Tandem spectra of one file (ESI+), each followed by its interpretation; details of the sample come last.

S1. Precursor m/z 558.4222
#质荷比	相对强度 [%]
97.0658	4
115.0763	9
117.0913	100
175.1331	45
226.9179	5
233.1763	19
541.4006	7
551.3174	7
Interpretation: Main product ions: 175.1331 C9H19O3+, 117.0913 C6H13O2+. Tentatively PPG (9), CC(O)COC(C)COC(C)COC(C)COC(C)COC(C)COC(C)COC(C)COC(C)CO (C27H56O10, [M+NH4]+). Likely class: Organooxygen compounds. (p = 0.55). Eluted at 284 s.
Possible structures for C27H56O10 [M+NH4]+ (probability): PPG (9), CC(O)COC(C)COC(C)COC(C)COC(C)COC(C)COC(C)COC(C)COC(C)CO: 55%; not listed: 45%

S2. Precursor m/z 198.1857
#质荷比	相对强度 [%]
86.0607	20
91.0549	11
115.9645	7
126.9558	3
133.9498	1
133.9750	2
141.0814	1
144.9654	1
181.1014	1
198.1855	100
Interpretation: Tentatively N-Octyl-2-pyrrolidone, CCCCCCCCN1CCCC1=O (C12H23NO, [M+H]+). This scan alone may not settle the call. (p = 0.64). Eluted at 321 s.
Possible structures for C12H23NO [M+H]+ (probability): N-Octyl-2-pyrrolidone, CCCCCCCCN1CCCC1=O: 64%; N-octylbut-2-enamide, CC=CC(=O)NCCCCCCCC: 3%; not listed: 33%

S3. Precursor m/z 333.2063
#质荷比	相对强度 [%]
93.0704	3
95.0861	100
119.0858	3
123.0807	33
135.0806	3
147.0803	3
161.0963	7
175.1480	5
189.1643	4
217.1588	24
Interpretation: Fragment formulas: 217.1588 C15H21O+, 189.1643 C14H21+, 175.1480 C13H19+, 161.0963 C11H13O+, 123.0807 C8H11O+, 95.0861 C7H11+. Ion C20H29O4+, likely [M+H]+ of C20H28O4; structure open. Likely class: Prenol lipids. (p = 0.72). Eluted at 324 s.

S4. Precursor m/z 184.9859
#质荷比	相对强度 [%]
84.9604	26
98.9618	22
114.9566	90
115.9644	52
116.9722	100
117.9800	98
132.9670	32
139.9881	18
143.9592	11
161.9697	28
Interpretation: Likely inorganic or metal-containing ion. (p = 0.80). Eluted at 325 s.

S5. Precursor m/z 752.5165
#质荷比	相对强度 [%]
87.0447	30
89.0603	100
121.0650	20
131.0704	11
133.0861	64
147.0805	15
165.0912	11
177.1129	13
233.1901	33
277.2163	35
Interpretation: Assigned ions: 277.2163 C18H29O2+, 233.1901 C16H25O+, 133.0861 C6H13O3+, 89.0603 C4H9O2+. Tentatively CC(C)(C)CC(C)(C)c1ccc(OCCOCCOCCOCCOCCOCCOCCOCCOCCOCCOCCOCCO)cc1 (C38H70O13, [M+NH4]+). Likely class: Benzene and substituted derivatives. (p = 0.59). Eluted at 364 s.
Possible structures for C38H70O13 [M+NH4]+ (probability): CC(C)(C)CC(C)(C)c1ccc(OCCOCCOCCOCCOCCOCCOCCOCCOCCOCCOCCOCCO)cc1: 59%; CCCCCCCCc1ccc(OCCOCCOCCOCCOCCOCCOCCOCCOCCOCCOCCOCCO)cc1: 8%; not listed: 33%

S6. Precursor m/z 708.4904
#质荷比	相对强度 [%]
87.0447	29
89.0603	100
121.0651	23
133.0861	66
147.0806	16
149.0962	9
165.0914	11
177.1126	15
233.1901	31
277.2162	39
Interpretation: Peaks explained: 277.2162 C18H29O2+, 233.1901 C16H25O+, 133.0861 C6H13O3+, 121.0651 C8H9O+, 89.0603 C4H9O2+, 87.0447 C4H7O2+. Tentatively Octoxynol-11, CC(C)(C)CC(C)(C)c1ccc(OCCOCCOCCOCCOCCOCCOCCOCCOCCOCCOCCO)cc1 (C36H66O12, [M+NH4]+). (p = 0.58). Eluted at 366 s.
Possible structures for C36H66O12 [M+NH4]+ (probability): Octoxynol-11, CC(C)(C)CC(C)(C)c1ccc(OCCOCCOCCOCCOCCOCCOCCOCCOCCOCCOCCO)cc1: 58%; CCCCCCCCc1ccc(OCCOCCOCCOCCOCCOCCOCCOCCOCCOCCOCCO)cc1: 8%; not listed: 34%

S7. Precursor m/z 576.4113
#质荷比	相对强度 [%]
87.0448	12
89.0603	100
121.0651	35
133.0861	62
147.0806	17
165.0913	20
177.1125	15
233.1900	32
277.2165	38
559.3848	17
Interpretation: Mass differences fit NH3 to 559.3848. Main product ions: 277.2165 C18H29O2+, 233.1900 C16H25O+, 165.0913 C10H13O2+, 133.0861 C6H13O3+, 121.0651 C8H9O+, 89.0603 C4H9O2+. Tentatively Anapoe-X-114, CC(C)(C)CC(C)(C)c1ccc(OCCOCCOCCOCCOCCOCCOCCOCCO)cc1 (C30H54O9, [M+NH4]+). (p = 0.53). Eluted at 371 s.
Possible structures for C30H54O9 [M+NH4]+ (probability): Anapoe-X-114, CC(C)(C)CC(C)(C)c1ccc(OCCOCCOCCOCCOCCOCCOCCOCCO)cc1: 53%; CCCCCCCCc1ccc(OCCOCCOCCOCCOCCOCCOCCOCCO)cc1: 11%; not listed: 36%

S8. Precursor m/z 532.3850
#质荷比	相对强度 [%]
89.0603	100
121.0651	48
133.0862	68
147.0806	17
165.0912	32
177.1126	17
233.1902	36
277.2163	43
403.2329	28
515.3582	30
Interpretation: Mass differences fit NH3 to 515.3582. [M+NH4]+ of C28H50O8, probably CC(C)(C)CC(C)(C)c1ccc(OCCOCCOCCOCCOCCOCCOCCO)cc1. Likely class: Benzene and substituted derivatives. (p = 0.74). Eluted at 373 s.
Possible structures for C28H50O8 [M+NH4]+ (probability): CC(C)(C)CC(C)(C)c1ccc(OCCOCCOCCOCCOCCOCCOCCO)cc1: 74%; not listed: 26%

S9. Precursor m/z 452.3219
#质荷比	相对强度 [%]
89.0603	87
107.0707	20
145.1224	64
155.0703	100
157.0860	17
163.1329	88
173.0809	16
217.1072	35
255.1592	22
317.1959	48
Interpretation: Fragments: 163.1329 C8H19O3+, 155.0703 C8H11O3+. [M+NH4]+ of C22H42O8, probably Bis[2-(2-butoxyethoxy)ethyl] hexandioate, CCCCOCCOCCOC(=O)CCCCC(=O)OCCOCCOCCCC. (p = 0.71). Eluted at 373 s.
Possible structures for C22H42O8 [M+NH4]+ (probability): Bis[2-(2-butoxyethoxy)ethyl] hexandioate, CCCCOCCOCCOC(=O)CCCCC(=O)OCCOCCOCCCC: 71%; bis[2-(2-butoxyethoxy)ethyl] 2-propylpropanedioate, CCCCOCCOCCOC(=O)C(CCC)C(=O)OCCOCCOCCCC: 3%; not listed: 26%

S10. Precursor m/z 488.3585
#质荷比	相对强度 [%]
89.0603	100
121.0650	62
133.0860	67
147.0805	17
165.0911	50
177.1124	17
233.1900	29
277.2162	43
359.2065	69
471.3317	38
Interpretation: Mass differences fit NH3 to 471.3317. [M+NH4]+ of C26H46O7, probably CC(C)(C)CC(C)(C)c1ccc(OCCOCCOCCOCCOCCOCCO)cc1. Likely class: Benzene and substituted derivatives. (p = 0.78). Eluted at 376 s.
Possible structures for C26H46O7 [M+NH4]+ (probability): CC(C)(C)CC(C)(C)c1ccc(OCCOCCOCCOCCOCCOCCO)cc1: 78%; not listed: 22%

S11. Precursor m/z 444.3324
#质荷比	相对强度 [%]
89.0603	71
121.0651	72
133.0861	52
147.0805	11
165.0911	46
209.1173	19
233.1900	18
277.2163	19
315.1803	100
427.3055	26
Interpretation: Mass differences fit NH3 to 427.3055. Fragment formulas: 315.1803 C16H27O6+, 165.0911 C10H13O2+, 121.0651 C8H9O+. [M+NH4]+ of C24H42O6, probably CC(C)(C)CC(C)(C)c1ccc(OCCOCCOCCOCCOCCO)cc1. Likely class: Benzene and substituted derivatives. (p = 0.77). Eluted at 377 s.
Possible structures for C24H42O6 [M+NH4]+ (probability): CC(C)(C)CC(C)(C)c1ccc(OCCOCCOCCOCCOCCO)cc1: 77%; not listed: 23%

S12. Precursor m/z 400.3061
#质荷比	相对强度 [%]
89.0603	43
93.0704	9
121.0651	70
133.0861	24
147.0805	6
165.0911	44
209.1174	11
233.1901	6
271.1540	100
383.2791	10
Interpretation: Fragments: 271.1540 C14H23O5+, 121.0651 C8H9O+. [M+NH4]+ of C22H38O5, probably Triton X-45(n=4), CC(C)(C)CC(C)(C)c1ccc(OCCOCCOCCOCCO)cc1. Likely class: Benzene and substituted derivatives. (p = 0.79). Eluted at 378 s.
Possible structures for C22H38O5 [M+NH4]+ (probability): Triton X-45(n=4), CC(C)(C)CC(C)(C)c1ccc(OCCOCCOCCOCCO)cc1: 79%; not listed: 21%

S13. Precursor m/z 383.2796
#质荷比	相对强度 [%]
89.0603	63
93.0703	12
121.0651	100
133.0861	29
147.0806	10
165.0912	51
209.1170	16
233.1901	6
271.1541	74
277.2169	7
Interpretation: Assigned ions: 271.1541 C14H23O5+, 121.0651 C8H9O+. [M+H]+ of C22H38O5, probably Triton X-45(n=4), CC(C)(C)CC(C)(C)c1ccc(OCCOCCOCCOCCO)cc1. Likely class: Benzene and substituted derivatives. (p = 0.76). Eluted at 379 s.
Possible structures for C22H38O5 [M+H]+ (probability): Triton X-45(n=4), CC(C)(C)CC(C)(C)c1ccc(OCCOCCOCCOCCO)cc1: 76%; not listed: 24%

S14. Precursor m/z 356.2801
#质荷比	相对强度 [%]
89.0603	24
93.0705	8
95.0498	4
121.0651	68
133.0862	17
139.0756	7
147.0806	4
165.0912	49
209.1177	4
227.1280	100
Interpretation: Peaks explained: 227.1280 C12H19O4+, 165.0912 C10H13O2+, 121.0651 C8H9O+, 93.0705 C7H9+. Tentatively CC(C)(C)CC(C)(C)c1ccc(OCCOCCOCCO)cc1 (C20H34O4, [M+NH4]+). Likely class: Benzene and substituted derivatives. (p = 0.64). Eluted at 380 s.
Possible structures for C20H34O4 [M+NH4]+ (probability): CC(C)(C)CC(C)(C)c1ccc(OCCOCCOCCO)cc1: 64%; CCCCCC(C)(C)c1ccc(OCCOCCOCCO)cc1: 6%; not listed: 30%

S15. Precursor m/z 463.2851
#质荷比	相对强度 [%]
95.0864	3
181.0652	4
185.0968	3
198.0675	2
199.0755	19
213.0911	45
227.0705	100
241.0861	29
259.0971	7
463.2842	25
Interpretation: Formula candidates: C30H39O4+ (score 0.62, explains 93%). If right, neutral C30H38O4, [M+H]+. Under C30H39O4+: fragments: 241.0861 C15H13O3+, 227.0705 C14H11O3+, 213.0911 C14H13O2+. Eluted at 441 s.

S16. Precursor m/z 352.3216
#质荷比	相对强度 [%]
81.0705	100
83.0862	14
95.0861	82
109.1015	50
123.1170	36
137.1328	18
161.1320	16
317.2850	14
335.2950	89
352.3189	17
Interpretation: Mass differences fit NH3 to 335.2950, H2O + NH3 to 317.2850. Peaks explained: 335.2950 C22H39O2+, 95.0861 C7H11+, 81.0705 C6H9+. Tentatively the lipid FA 22:3 (C22H38O2, [M+NH4]+). (p = 0.55). Eluted at 471 s.

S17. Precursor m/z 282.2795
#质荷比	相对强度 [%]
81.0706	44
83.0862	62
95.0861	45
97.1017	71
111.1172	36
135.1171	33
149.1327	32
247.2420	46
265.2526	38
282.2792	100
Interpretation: Mass differences fit NH3 to 265.2526, H2O + NH3 to 247.2420. Main product ions: 247.2420 C18H31+, 97.1017 C7H13+, 95.0861 C7H11+, 83.0862 C6H11+. Tentatively the lipid FA 18:1 amide (C18H35NO, [M+H]+). (p = 0.52). Eluted at 497 s.

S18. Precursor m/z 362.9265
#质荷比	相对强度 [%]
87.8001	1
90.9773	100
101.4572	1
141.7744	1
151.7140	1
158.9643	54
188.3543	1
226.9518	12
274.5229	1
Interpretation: Reads as salt cluster ion (C5H5O10Na6+). (p = 0.94). Eluted at 539 s.

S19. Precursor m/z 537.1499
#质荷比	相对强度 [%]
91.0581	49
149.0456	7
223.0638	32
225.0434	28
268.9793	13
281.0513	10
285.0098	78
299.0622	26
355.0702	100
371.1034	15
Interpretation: Likely siloxane background ion. (p = 0.95). Eluted at 539 s.

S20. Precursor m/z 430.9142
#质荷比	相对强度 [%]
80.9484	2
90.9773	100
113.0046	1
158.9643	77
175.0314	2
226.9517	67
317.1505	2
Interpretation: Likely inorganic or metal-containing ion. (p = 0.80). Eluted at 540 s.

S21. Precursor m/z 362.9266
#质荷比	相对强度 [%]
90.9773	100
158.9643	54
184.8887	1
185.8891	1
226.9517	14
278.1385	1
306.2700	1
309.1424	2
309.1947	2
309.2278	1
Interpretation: Reads as salt cluster ion (C5H5O10Na6+). (p = 0.94). Eluted at 550 s.

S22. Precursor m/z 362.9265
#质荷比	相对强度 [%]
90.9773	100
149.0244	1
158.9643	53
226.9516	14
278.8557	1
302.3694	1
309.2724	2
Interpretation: Reads as salt cluster ion (C5H5O10Na6+). (p = 0.94). Eluted at 586 s.

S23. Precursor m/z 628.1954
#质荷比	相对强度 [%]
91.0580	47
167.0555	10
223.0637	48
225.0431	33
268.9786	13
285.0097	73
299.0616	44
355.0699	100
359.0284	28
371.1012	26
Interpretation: Likely siloxane background ion. (p = 0.95). Eluted at 598 s.

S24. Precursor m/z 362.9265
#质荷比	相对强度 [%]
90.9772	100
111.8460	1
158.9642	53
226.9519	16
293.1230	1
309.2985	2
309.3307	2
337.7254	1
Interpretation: Reads as salt cluster ion (C5H5O10Na6+). (p = 0.94). Eluted at 607 s.

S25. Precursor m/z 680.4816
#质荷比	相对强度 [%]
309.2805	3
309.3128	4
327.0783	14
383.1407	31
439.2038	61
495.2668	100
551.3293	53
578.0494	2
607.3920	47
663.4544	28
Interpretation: Mass differences fit NH3 to 663.4544. Fragments: 551.3293 C34H48O4P+, 495.2668 C30H40O4P+, 439.2038 C26H32O4P+. [M+NH4]+ of C42H63O4P, probably Tris(2,4-di-tert-butylphenyl)phosphate, CC(C)(C)c1ccc(OP(=O)(Oc2ccc(C(C)(C)C)cc2C(C)(C)C)Oc2ccc(C(C)(C)C)cc2C(C)(C)C)c(C(C)(C)C)c1. Likely class: Organic phosphoric acids and derivatives. (p = 0.84). Eluted at 615 s.
Possible structures for C42H63O4P [M+NH4]+ (probability): Tris(2,4-di-tert-butylphenyl)phosphate, CC(C)(C)c1ccc(OP(=O)(Oc2ccc(C(C)(C)C)cc2C(C)(C)C)Oc2ccc(C(C)(C)C)cc2C(C)(C)C)c(C(C)(C)C)c1: 84%; not listed: 16%

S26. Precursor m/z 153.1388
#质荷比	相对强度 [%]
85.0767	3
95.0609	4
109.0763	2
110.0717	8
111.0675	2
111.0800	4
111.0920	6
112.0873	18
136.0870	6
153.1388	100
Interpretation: Mass differences fit C3H6 to 111.0920, C5H8 to 85.0767. The ion is C9H17N2+. This scan alone may not settle the call. Eluted at 618 s.

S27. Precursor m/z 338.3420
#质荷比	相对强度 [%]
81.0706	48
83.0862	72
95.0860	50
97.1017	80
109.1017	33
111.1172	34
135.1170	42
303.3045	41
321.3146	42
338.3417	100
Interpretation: Mass differences fit H2O + NH3 to 303.3045. Fragments: 97.1017 C7H13+, 95.0860 C7H11+, 83.0862 C6H11+, 81.0706 C6H9+. Ion C22H44NO+, likely [M+H]+ of C22H43NO; structure open. Likely class: Fatty Acyls. (p = 0.98). Eluted at 627 s.

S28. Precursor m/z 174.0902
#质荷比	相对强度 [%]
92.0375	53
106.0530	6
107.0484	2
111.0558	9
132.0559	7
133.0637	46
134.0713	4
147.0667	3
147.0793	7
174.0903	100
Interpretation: Mass differences fit HCN to 147.0793. Small ions: 134.0713 C7H8N3+, 132.0559 C7H6N3+. Eluted at 657 s.

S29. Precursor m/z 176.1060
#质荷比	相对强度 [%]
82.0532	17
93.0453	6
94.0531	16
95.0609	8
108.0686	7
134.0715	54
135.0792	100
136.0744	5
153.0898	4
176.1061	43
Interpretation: Small ions: 134.0715 C7H8N3+. Eluted at 667 s.

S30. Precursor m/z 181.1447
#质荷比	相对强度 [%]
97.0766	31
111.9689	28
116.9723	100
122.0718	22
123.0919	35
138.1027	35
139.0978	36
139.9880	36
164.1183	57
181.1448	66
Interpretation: Mass differences fit NH3 to 164.1183, C3H6 to 139.0978, C3H9N to 122.0718. Fragments: 164.1183 C9H14N3+, 139.0978 C6H11N4+, 123.0919 C7H11N2+. Best ion formula, uncertain: C9H17N4+. (p = 0.68). Eluted at 671 s.

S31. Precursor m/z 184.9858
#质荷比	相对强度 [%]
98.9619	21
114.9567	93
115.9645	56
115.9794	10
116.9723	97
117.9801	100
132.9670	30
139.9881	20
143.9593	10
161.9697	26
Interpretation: Likely inorganic or metal-containing ion. (p = 0.80). Eluted at 675 s.

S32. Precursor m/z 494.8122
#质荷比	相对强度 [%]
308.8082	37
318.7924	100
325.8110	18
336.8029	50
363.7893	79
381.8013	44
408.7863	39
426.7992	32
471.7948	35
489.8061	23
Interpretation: Likely inorganic or metal-containing ion. (p = 0.80). Eluted at 689 s.

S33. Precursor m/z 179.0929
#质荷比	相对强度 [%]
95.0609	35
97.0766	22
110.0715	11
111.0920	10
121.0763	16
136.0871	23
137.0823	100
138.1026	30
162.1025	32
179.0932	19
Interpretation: Mass differences fit C2H2O to 137.0823, HNCO to 136.0871. Fragment formulas: 137.0823 C6H9N4+, 136.0871 C7H10N3+, 121.0763 C7H9N2+, 110.0715 C5H8N3+, 97.0766 C5H9N2+, 95.0609 C5H7N2+. Ion C8H11N4O+, likely [M+H]+ of C8H10N4O; structure open. (p = 0.86). Eluted at 690 s.

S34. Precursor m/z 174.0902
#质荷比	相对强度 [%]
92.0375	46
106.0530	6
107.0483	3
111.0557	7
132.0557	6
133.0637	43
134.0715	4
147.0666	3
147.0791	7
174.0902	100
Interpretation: Mass differences fit HCN to 147.0791. Small ions: 134.0715 C7H8N3+, 132.0557 C7H6N3+. Eluted at 690 s.

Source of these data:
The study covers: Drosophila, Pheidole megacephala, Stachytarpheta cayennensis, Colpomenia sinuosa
MS platform: Q Exactive
Sample metadata: latitude and longitude as deposited: 21.64 N, 158.06 W; extract: methanol-water (7:3); method: C18 reverse phase, positive mode, Q Exactive
Project: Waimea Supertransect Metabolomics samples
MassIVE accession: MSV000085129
